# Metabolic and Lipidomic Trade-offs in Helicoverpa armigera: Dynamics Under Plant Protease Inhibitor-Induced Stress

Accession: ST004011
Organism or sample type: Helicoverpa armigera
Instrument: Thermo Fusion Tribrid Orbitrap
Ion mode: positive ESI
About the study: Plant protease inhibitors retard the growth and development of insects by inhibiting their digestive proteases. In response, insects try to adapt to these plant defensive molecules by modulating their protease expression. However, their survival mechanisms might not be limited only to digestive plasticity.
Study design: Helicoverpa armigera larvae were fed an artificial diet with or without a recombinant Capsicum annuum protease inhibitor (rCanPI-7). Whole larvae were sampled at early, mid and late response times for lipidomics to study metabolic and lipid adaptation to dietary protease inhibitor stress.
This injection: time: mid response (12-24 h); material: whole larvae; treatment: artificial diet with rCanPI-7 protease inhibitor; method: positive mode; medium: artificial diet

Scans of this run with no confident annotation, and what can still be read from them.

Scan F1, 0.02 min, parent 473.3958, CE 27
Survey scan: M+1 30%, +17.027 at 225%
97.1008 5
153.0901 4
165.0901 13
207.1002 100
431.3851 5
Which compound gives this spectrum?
[M+H]+ of C31H52O3; probably alpha-TOCHOPHERYL ACETATE, CC(=O)Oc1c(C)c(C)c2c(c1C)CCC(C)(CCCC(C)CCCC(C)CCCC(C)C)O2 or a near isomer.
Peaks:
97.1008 C7H13+
153.0901 C9H13O2+
165.0901 C10H13O2+
207.1002 C12H15O3+
431.3851 C29H51O2+ loss of C2H2O
Chance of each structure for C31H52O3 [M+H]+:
alpha-TOCHOPHERYL ACETATE, CC(=O)Oc1c(C)c(C)c2c(c1C)CCC(C)(CCCC(C)CCCC(C)CCCC(C)C)O2 (0.70)
something else (0.30)

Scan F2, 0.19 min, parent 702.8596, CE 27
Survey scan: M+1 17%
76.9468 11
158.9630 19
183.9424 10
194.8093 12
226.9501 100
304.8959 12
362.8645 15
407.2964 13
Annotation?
Likely salt cluster ion: C10O10F15Na6+.

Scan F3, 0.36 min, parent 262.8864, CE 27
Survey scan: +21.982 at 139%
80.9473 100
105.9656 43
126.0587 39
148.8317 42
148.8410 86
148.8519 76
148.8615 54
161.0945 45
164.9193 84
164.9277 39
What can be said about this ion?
Reads as inorganic or metal-containing ion.

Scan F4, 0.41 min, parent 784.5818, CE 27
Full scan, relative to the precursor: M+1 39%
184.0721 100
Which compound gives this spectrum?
C44H83NO8P+; most likely C44H82NO8P as [M+H]+. No structure assigned.
Peaks:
184.0721 C5H15NO4P+

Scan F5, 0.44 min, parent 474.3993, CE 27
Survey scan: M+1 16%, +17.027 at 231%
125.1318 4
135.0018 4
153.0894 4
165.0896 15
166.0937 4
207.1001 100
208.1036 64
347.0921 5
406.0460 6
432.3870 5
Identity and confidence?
Tentatively alpha-TOCHOPHERYL ACETATE, CC(=O)Oc1c(C)c(C)c2c(c1C)CCC(C)(CCCC(C)CCCC(C)CCCC(C)C)O2 or a related isomer (C31H52O3, [M+H]+). The selected precursor is its M+1 isotope peak.

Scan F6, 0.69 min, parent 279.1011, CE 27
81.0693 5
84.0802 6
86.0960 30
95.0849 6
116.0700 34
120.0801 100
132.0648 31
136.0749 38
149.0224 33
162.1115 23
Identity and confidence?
Best ion formula, uncertain: C10H19N2O5S+. The call may need more than this one scan. The spectrum may be mixed.
Peaks:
81.0693 C6H9+ loss of C4H10N2O5S
84.0802 C5H10N+ loss of C5H9NO5S
86.0960 C5H12N+ loss of C5H7NO5S
95.0849 C7H11+ loss of C3H8N2O5S
116.0700 C5H10NO2+ loss of C5H9NO3S
120.0801 C8H10N+ loss of C2H9NO5S
132.0648 C5H10NO3+ loss of C5H9NO2S
136.0749 C8H10NO+ loss of C2H9NO4S
149.0224 C8H5O3+ loss of C2H14N2O2S
162.1115 C7H16NO3+ loss of C3H3NO2S
Chance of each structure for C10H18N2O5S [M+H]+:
gamma-Glutamylmethionine, CSCCC(NC(=O)CCC(N)C(=O)O)C(=O)O (0.36)
something else (0.64)

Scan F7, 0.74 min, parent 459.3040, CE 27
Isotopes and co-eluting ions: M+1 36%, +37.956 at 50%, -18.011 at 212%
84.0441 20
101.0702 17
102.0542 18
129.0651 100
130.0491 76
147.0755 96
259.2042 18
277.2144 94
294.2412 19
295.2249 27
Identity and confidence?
C23H43N2O7+; most likely C23H42N2O7 as [M+H]+. No structure assigned.
Peaks:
84.0441 C4H6NO+
101.0702 C4H9N2O+
102.0542 C4H8NO2+
129.0651 C5H9N2O2+
130.0491 C5H8NO3+
147.0755 C5H11N2O3+
277.2144 C18H29O2+ loss of C5H14N2O5
294.2412 C18H32NO2+ loss of C5H11NO5
295.2249 C18H31O3+ loss of C5H12N2O4

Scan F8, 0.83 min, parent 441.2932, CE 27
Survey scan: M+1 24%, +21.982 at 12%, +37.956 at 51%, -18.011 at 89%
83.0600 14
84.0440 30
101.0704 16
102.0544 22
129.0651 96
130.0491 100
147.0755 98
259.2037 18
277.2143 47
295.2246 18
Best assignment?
C23H41N2O6+; most likely C23H40N2O6 as [M+H]+. No structure assigned. Likely class: Carboxylic acids and derivatives. This scan alone may not settle the call.
Peaks:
83.0600 C4H7N2+
84.0440 C4H6NO+
101.0704 C4H9N2O+
102.0544 C4H8NO2+
129.0651 C5H9N2O2+
130.0491 C5H8NO3+
147.0755 C5H11N2O3+
259.2037 C18H27O+ loss of C5H14N2O5
277.2143 C18H29O2+ loss of C5H12N2O4

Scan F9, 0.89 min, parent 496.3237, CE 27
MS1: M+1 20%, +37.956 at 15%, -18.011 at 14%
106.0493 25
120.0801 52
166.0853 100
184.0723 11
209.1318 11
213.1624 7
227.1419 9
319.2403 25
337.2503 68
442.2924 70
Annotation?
Best ion formula, uncertain: C27H46NO7+. Likely class: Steroids and steroid derivatives.
Peaks:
106.0493 C3H8NO3+
120.0801 C8H10N+
166.0853 C9H12NO2+
209.1318 C16H17+
213.1624 C16H21+
227.1419 C16H19O+
319.2403 C24H31+ loss of C3H15NO7
337.2503 C24H33O+ loss of C3H13NO6
442.2924 C27H40NO4+ loss of 3 H2O

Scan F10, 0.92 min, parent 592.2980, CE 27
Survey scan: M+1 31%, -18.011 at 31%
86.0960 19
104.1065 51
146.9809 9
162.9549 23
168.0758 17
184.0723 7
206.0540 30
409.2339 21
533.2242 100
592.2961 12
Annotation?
Tentatively the lipid PC 18:0;O (C26H52NO9P, [M+K]+). Another ion of the same compound would help confirm this.
Peaks:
86.0960 C5H12N+
104.1065 C5H14NO+
162.9549 C2H5KO4P+
533.2242 C23H43KO9P+ loss of C3H9N
592.2961 C26H52KNO9P+ precursor

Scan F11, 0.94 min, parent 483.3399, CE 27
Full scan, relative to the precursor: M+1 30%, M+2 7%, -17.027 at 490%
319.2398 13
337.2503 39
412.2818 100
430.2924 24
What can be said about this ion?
Tentatively glycocholic acid, CC(CCC(=O)NCC(=O)O)C1CCC2C3C(O)CC4CC(O)CCC4(C)C3CC(O)C12C (C26H43NO6, [M+NH4]+). Likely class: Steroids and steroid derivatives.
Peaks:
412.2818 C26H38NO3+ loss of H9NO3
430.2924 C26H40NO4+ loss of 2 H2O + NH3
Chance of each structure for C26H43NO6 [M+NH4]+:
glycocholic acid, CC(CCC(=O)NCC(=O)O)C1CCC2C3C(O)CC4CC(O)CCC4(C)C3CC(O)C12C (0.59)
something else (0.41)

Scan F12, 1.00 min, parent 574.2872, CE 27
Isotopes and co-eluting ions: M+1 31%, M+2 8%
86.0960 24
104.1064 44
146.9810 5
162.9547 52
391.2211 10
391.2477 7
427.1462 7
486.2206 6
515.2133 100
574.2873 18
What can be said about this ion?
Tentatively the lipid LPC 18:2;O (C26H50NO8P, [M+K]+). Another ion of the same compound would help confirm this.
Peaks:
86.0960 C5H12N+
104.1064 C5H14NO+
162.9547 C2H5KO4P+
515.2133 C23H41KO8P+ loss of C3H9N
574.2873 C26H50KNO8P+ precursor

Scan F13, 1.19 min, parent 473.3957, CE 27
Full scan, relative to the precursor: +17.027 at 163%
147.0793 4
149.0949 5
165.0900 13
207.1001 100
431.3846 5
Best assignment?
Tentatively alpha-TOCHOPHERYL ACETATE, CC(=O)Oc1c(C)c(C)c2c(c1C)CCC(C)(CCCC(C)CCCC(C)CCCC(C)C)O2 or a related isomer (C31H52O3, [M+H]+).
Peaks:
147.0793 C10H11O+
149.0949 C10H13O+
165.0900 C10H13O2+
207.1001 C12H15O3+
431.3846 C29H51O2+ loss of C2H2O
Chance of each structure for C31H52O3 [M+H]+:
alpha-TOCHOPHERYL ACETATE, CC(=O)Oc1c(C)c(C)c2c(c1C)CCC(C)(CCCC(C)CCCC(C)CCCC(C)C)O2 (0.70)
something else (0.30)

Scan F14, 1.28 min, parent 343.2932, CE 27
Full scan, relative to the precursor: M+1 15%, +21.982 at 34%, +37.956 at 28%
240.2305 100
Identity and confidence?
The ion is C19H39N2O3+.
Peaks:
240.2305 C15H30NO+ loss of C4H9NO2
Chance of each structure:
Lauramidopropyl betaine, CCCCCCCCCCCC(=O)NCCC[N+](C)(C)CC(=O)[O-] as [M+H]+ (0.30)
acetyloxy-[3-(dodecanoylamino)propyl]-dimethylazanium, CCCCCCCCCCCC(=O)NCCC[N+](C)(C)OC(C)=O as [M]+ (0.05)
something else (0.65)

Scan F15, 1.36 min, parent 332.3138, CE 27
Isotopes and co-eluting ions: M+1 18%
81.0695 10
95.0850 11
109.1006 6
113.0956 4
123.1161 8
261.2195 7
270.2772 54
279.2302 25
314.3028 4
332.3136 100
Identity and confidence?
The ion is C19H42NO3+. This scan alone may not settle the call.
Peaks:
81.0695 C6H9+
95.0850 C7H11+
109.1006 C8H13+
113.0956 C7H13O+
123.1161 C9H15+
270.2772 C17H36NO+ loss of C2H6O2
314.3028 C19H40NO2+ loss of H2O
332.3136 C19H42NO3+ precursor

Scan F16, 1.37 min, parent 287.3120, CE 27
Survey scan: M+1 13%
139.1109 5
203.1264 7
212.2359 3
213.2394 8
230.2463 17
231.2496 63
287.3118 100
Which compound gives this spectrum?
Best ion formula, uncertain: C18H40NO+. The selected precursor is its M+1 isotope peak.

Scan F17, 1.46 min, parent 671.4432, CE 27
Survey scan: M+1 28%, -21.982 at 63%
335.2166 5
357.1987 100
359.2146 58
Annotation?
Best ion formula, uncertain: C32H64NO13+. The selected precursor is its M+1 isotope peak.

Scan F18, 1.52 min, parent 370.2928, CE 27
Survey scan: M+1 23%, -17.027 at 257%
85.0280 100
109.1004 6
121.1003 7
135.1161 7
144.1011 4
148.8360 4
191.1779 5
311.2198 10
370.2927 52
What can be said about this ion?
C21H40NO4+; most likely C21H40NO4 as [M]+. No structure assigned.
Peaks:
85.0280 C4H5O2+
109.1004 C8H13+
121.1003 C9H13+
135.1161 C10H15+
144.1011 C7H14NO2+
191.1779 C14H23+ loss of C7H17NO4
311.2198 C18H31O4+ loss of C3H9N
370.2927 C21H40NO4+ precursor

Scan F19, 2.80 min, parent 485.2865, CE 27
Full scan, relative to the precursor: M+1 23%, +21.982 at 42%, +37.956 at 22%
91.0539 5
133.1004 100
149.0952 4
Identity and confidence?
Likely CCCc1ccc(C2OC(C(O)CO)C3OC(c4ccc(CCC)cc4)OC(CCC)C3O2)cc1 (C29H40O6, [M+H]+).
Peaks:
91.0539 C7H7+ benzyl/tropylium
133.1004 C10H13+
149.0952 C10H13O+
Chance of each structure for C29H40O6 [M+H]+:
CCCc1ccc(C2OC(C(O)CO)C3OC(c4ccc(CCC)cc4)OC(CCC)C3O2)cc1 (0.73)
something else (0.27)

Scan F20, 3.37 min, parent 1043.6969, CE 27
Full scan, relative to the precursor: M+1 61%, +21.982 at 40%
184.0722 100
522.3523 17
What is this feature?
Best ion formula, uncertain: C52H105N2O14P2+.
Peaks:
184.0722 C5H15NO4P+

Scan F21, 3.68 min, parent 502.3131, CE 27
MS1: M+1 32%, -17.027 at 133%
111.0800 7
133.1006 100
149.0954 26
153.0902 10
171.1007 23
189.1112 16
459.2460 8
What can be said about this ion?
Likely CCCc1ccc(C2OC(C(O)CO)C3OC(c4ccc(CCC)cc4)OC(CCC)C3O2)cc1 (C29H40O6, [M+NH4]+). Likely class: Benzene and substituted derivatives.
Peaks:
111.0800 C7H11O+
133.1006 C10H13+
149.0954 C10H13O+
153.0902 C9H13O2+
171.1007 C9H15O3+
189.1112 C9H17O4+
Chance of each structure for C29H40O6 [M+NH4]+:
CCCc1ccc(C2OC(C(O)CO)C3OC(c4ccc(CCC)cc4)OC(CCC)C3O2)cc1 (0.79)
something else (0.21)

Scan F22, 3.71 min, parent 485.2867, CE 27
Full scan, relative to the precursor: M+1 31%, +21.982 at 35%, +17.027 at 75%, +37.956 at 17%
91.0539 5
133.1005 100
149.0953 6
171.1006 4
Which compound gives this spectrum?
Likely CCCc1ccc(C2OC(C(O)CO)C3OC(c4ccc(CCC)cc4)OC(CCC)C3O2)cc1 (C29H40O6, [M+H]+). Likely class: Benzene and substituted derivatives.
Peaks:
91.0539 C7H7+ benzyl/tropylium
133.1005 C10H13+
149.0953 C10H13O+
171.1006 C9H15O3+
Chance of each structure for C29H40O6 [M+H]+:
CCCc1ccc(C2OC(C(O)CO)C3OC(c4ccc(CCC)cc4)OC(CCC)C3O2)cc1 (0.74)
something else (0.26)

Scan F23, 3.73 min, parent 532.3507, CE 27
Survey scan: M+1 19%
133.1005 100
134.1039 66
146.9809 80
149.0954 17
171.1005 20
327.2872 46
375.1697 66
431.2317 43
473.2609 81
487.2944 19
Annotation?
Best ion formula, uncertain: C31H48NO6+. The selected precursor is its M+2 isotope peak.

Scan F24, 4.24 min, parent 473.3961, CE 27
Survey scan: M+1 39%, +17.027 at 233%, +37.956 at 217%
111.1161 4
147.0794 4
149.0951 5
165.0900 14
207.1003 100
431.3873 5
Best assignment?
Tentatively alpha-TOCHOPHERYL ACETATE, CC(=O)Oc1c(C)c(C)c2c(c1C)CCC(C)(CCCC(C)CCCC(C)CCCC(C)C)O2 or a related isomer (C31H52O3, [M+H]+).
Peaks:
111.1161 C8H15+
147.0794 C10H11O+
149.0951 C10H13O+
165.0900 C10H13O2+
207.1003 C12H15O3+
431.3873 C29H51O2+ loss of C2H2O
Chance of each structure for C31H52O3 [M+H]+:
alpha-TOCHOPHERYL ACETATE, CC(=O)Oc1c(C)c(C)c2c(c1C)CCC(C)(CCCC(C)CCCC(C)CCCC(C)C)O2 (0.69)
something else (0.31)

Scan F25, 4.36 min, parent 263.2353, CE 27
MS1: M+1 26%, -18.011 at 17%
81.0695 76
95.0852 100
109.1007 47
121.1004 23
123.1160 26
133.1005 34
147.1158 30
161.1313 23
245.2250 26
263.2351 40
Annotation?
The ion is C18H31O+. Likely class: Fatty Acyls.
Peaks:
81.0695 C6H9+ loss of C12H22O
95.0852 C7H11+ loss of C11H20O
109.1007 C8H13+ loss of C10H18O
121.1004 C9H13+ loss of C9H18O
123.1160 C9H15+ loss of C9H16O
133.1005 C10H13+ loss of C8H18O
147.1158 C11H15+ loss of C7H16O
161.1313 C12H17+ loss of C6H14O
245.2250 C18H29+ loss of H2O
263.2351 C18H31O+ precursor

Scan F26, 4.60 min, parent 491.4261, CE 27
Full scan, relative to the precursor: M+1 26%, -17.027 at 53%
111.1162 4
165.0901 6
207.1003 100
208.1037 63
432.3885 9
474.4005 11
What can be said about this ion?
Tentatively alpha-TOCHOPHERYL ACETATE, CC(=O)Oc1c(C)c(C)c2c(c1C)CCC(C)(CCCC(C)CCCC(C)CCCC(C)C)O2 or a related isomer (C31H52O3, [M+NH4]+). The selected precursor is its M+1 isotope peak.

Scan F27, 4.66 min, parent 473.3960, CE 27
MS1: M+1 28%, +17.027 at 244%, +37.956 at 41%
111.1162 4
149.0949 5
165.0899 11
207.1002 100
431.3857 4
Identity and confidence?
Tentatively alpha-TOCHOPHERYL ACETATE, CC(=O)Oc1c(C)c(C)c2c(c1C)CCC(C)(CCCC(C)CCCC(C)CCCC(C)C)O2 or a related isomer (C31H52O3, [M+H]+).
Peaks:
111.1162 C8H15+
149.0949 C10H13O+
165.0899 C10H13O2+
207.1002 C12H15O3+
431.3857 C29H51O2+ loss of C2H2O
Chance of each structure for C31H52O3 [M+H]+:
alpha-TOCHOPHERYL ACETATE, CC(=O)Oc1c(C)c(C)c2c(c1C)CCC(C)(CCCC(C)CCCC(C)CCCC(C)C)O2 (0.70)
something else (0.30)

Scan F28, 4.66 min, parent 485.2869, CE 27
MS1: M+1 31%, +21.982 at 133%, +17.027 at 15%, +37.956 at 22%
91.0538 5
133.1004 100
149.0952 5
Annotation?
Likely CCCc1ccc(C2OC(C(O)CO)C3OC(c4ccc(CCC)cc4)OC(CCC)C3O2)cc1 (C29H40O6, [M+H]+).
Peaks:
91.0538 C7H7+ benzyl/tropylium
133.1004 C10H13+
149.0952 C10H13O+
Chance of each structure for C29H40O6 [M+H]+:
CCCc1ccc(C2OC(C(O)CO)C3OC(c4ccc(CCC)cc4)OC(CCC)C3O2)cc1 (0.74)
something else (0.26)

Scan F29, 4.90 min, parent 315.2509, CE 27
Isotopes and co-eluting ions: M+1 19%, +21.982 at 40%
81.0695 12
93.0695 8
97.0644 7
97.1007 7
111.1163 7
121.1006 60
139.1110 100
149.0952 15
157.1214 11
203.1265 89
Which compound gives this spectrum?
Likely Dibutyl sebacate, CCCCOC(=O)CCCCCCCCC(=O)OCCCC (C18H34O4, [M+H]+).
Peaks:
81.0695 C6H9+
93.0695 C7H9+
97.0644 C6H9O+
97.1007 C7H13+
111.1163 C8H15+
121.1006 C9H13+ loss of C9H22O4
139.1110 C9H15O+ loss of C9H20O3
149.0952 C10H13O+ loss of C8H22O3
157.1214 C9H17O2+ (*CCCCC(=O)OCCCC)
203.1265 C10H19O4+ loss of C8H16
Chance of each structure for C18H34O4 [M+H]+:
Dibutyl sebacate, CCCCOC(=O)CCCCCCCCC(=O)OCCCC (0.89)
something else (0.11)

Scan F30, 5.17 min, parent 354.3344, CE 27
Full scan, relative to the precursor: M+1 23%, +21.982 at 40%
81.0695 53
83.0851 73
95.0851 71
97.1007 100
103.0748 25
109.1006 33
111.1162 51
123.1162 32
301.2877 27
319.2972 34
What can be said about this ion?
Best ion formula, uncertain: C22H44NO2+.
Peaks:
81.0695 C6H9+
83.0851 C6H11+
95.0851 C7H11+
97.1007 C7H13+
103.0748 C5H11O2+
109.1006 C8H13+
111.1162 C8H15+
123.1162 C9H15+
301.2877 C22H37+ loss of 2 H2O + NH3
319.2972 C22H39O+ loss of H2O + NH3

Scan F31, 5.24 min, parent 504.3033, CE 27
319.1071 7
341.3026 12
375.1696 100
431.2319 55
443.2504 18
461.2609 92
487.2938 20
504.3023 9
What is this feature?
The ion is C23H48NNaO7P+. This scan alone may not settle the call. Some main peaks are unassigned, so the spectrum may be mixed. The spectrum may be mixed.

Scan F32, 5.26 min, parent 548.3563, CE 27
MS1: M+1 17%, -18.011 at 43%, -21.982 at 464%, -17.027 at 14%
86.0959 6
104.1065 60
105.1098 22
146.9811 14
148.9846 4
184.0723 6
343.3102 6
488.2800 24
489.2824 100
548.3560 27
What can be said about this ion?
Tentatively the lipid LPC 18:0 or its isomer PC O-18:0 (C26H54NO7P, [M+Na]+). The selected precursor is its M+2 isotope peak.

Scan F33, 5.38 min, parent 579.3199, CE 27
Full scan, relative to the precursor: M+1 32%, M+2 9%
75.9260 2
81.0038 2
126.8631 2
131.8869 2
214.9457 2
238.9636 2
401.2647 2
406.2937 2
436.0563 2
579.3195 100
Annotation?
Best ion formula, uncertain: C29H52KN2O5S+. Another ion of the same compound would help confirm this.

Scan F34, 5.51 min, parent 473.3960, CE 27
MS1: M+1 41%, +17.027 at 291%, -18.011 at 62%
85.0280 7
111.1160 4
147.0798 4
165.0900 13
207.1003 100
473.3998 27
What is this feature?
Tentatively alpha-TOCHOPHERYL ACETATE, CC(=O)Oc1c(C)c(C)c2c(c1C)CCC(C)(CCCC(C)CCCC(C)CCCC(C)C)O2 or a related isomer (C31H52O3, [M+H]+). Likely class: Prenol lipids.
Peaks:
85.0280 C4H5O2+
111.1160 C8H15+
147.0798 C10H11O+
165.0900 C10H13O2+
207.1003 C12H15O3+
473.3998 C31H53O3+ precursor
Chance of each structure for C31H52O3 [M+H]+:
alpha-TOCHOPHERYL ACETATE, CC(=O)Oc1c(C)c(C)c2c(c1C)CCC(C)(CCCC(C)CCCC(C)CCCC(C)C)O2 (0.68)
something else (0.32)
